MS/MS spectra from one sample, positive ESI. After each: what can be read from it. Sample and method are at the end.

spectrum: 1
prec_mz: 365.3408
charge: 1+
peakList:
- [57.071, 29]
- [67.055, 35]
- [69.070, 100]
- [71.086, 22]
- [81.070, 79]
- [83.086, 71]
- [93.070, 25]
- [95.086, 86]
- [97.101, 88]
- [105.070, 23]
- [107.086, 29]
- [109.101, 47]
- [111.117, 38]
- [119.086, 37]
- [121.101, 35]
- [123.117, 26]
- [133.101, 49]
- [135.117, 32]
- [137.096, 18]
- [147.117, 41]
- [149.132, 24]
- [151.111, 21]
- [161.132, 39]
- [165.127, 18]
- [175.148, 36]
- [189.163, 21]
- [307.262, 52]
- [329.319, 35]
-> By mass alone: 165.127 C11H17O+, 161.132 C12H17+, 151.111 C10H15O+, 149.132 C11H17+, 147.117 C11H15+, 137.096 C9H13O+, 135.117 C10H15+, 133.101 C10H13+, 123.117 C9H15+, 119.086 C9H11+, 111.117 C8H15+, 109.101 C8H13+, 107.086 C8H11+, 105.070 C8H9+, 97.101 C7H13+, 95.086 C7H11+, 93.070 C7H9+. RT 60.2 min.

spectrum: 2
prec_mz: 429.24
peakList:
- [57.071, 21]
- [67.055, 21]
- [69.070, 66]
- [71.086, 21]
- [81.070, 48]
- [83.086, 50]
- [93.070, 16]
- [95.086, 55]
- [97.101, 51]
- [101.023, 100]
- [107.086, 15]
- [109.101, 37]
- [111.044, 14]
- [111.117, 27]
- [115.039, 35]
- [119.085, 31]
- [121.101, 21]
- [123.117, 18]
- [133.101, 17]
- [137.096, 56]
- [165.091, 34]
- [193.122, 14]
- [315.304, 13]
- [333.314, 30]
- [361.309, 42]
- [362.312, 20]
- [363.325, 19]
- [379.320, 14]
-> By mass alone: 137.096 C9H13O+, 133.101 C10H13+, 123.117 C9H15+, 119.085 C9H11+, 115.039 C5H7O3+, 111.117 C8H15+, 111.044 C6H7O2+, 109.101 C8H13+, 107.086 C8H11+, 101.023 C4H5O3+, 97.101 C7H13+, 95.086 C7H11+, 93.070 C7H9+. RT 60.2 min.

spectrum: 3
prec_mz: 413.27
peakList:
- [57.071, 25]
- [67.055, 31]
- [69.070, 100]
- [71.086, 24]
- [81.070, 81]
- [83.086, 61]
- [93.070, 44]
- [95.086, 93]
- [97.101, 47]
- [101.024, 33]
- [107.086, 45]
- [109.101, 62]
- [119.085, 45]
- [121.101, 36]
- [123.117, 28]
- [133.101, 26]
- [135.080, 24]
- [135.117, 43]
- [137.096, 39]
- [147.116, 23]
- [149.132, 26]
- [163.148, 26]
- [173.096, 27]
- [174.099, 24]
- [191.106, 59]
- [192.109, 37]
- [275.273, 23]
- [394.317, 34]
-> By mass alone: 163.148 C12H19+, 149.132 C11H17+, 147.116 C11H15+, 137.096 C9H13O+, 135.117 C10H15+, 135.080 C9H11O+, 133.101 C10H13+, 123.117 C9H15+, 119.085 C9H11+, 109.101 C8H13+, 107.086 C8H11+, 101.024 C4H5O3+, 97.101 C7H13+, 95.086 C7H11+, 93.070 C7H9+. RT 60.2 min.

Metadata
Organism or sample type: Aspergillus wentii
MS platform: Q Exactive
Dataset: FAC-MS A terreus
Keywords: FAC-MS
MassIVE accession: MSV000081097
